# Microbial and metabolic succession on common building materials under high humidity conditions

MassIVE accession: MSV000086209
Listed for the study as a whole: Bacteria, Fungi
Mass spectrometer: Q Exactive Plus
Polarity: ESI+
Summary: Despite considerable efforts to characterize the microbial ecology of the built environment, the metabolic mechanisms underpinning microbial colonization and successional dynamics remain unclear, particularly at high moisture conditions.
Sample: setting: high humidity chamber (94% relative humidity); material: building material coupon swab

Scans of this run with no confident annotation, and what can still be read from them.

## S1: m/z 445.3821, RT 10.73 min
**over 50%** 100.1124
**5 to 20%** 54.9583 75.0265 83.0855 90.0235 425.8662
Low-mass fragments fit 100.1124 C6H14N+, 83.0855 C6H11+.

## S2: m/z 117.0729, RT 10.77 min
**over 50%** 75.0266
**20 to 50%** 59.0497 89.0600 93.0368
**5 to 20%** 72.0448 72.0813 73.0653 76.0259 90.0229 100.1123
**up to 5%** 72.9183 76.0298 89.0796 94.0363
Mass differences fit C3H6 to 75.0266.

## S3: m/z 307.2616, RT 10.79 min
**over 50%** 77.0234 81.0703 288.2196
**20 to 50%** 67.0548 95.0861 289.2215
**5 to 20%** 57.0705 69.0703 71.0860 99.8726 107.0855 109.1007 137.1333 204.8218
Assigned ions: 137.1333 C10H17+, 109.1007 C8H13+, 95.0861 C7H11+, 81.0703 C6H9+, 71.0860 C5H11+, 67.0548 C5H7+. Ion formula C20H35O2+; adduct and structure open. Confidence 1.00.

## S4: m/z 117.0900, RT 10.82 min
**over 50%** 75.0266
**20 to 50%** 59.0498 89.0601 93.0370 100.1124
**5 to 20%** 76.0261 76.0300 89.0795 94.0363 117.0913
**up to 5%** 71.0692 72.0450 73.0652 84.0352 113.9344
Mass differences fit C2H4 to 89.0601. Ion formula C6H13O2+; adduct and structure open. A better scan would help confirm this. Much of the strong signal is not assigned to this ion.

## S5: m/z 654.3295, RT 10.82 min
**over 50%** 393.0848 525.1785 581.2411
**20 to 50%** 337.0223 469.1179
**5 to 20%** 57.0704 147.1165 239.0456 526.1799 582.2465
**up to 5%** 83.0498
Fragment formulas: 581.2411 C29H43O8P2+, 525.1785 C25H35O8P2+, 393.0848 C15H23O8P2+. [M+NH4]+ of C33H50O8P2, probably CC(C)(C)c1ccc(OP2(=O)OCC3(CO2)COP(=O)(Oc2ccc(C(C)(C)C)cc2C(C)(C)C)OC3)c(C(C)(C)C)c1. Confidence 0.71.
Structure candidates for C33H50O8P2 [M+NH4]+, most likely first: CC(C)(C)c1ccc(OP2(=O)OCC3(CO2)COP(=O)(Oc2ccc(C(C)(C)C)cc2C(C)(C)C)OC3)c(C(C)(C)C)c1, p=0.71; none of these, p=0.29

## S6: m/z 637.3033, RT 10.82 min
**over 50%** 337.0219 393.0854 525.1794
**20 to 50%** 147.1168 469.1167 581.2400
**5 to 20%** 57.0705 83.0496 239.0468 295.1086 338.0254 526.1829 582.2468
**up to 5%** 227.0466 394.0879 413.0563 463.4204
Mass differences fit C4H8 to 581.2400. Assigned ions: 581.2400 C29H43O8P2+, 525.1794 C25H35O8P2+, 393.0854 C15H23O8P2+. Best ion formula, uncertain: C33H51O8P2+. Confidence 0.58.
Structure candidates for C33H50O8P2 [M+H]+, most likely first: CC(C)(C)c1ccc(OP2(=O)OCC3(CO2)COP(=O)(Oc2ccc(C(C)(C)C)cc2C(C)(C)C)OC3)c(C(C)(C)C)c1, p=0.47; none of these, p=0.53

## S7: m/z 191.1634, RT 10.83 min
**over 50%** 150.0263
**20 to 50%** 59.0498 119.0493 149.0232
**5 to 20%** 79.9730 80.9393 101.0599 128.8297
Main product ions: 101.0599 C5H9O2+, 59.0498 C3H7O+. Best ion formula, uncertain: C10H23O3+. Much of the strong signal is not assigned to this ion.

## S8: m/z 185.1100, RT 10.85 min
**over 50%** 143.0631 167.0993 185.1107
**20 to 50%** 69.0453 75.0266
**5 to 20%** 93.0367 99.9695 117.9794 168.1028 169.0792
Mass differences fit H2O to 167.0993, C3H6 to 143.0631. Low-mass fragments fit 69.0453 C3H5N2+.
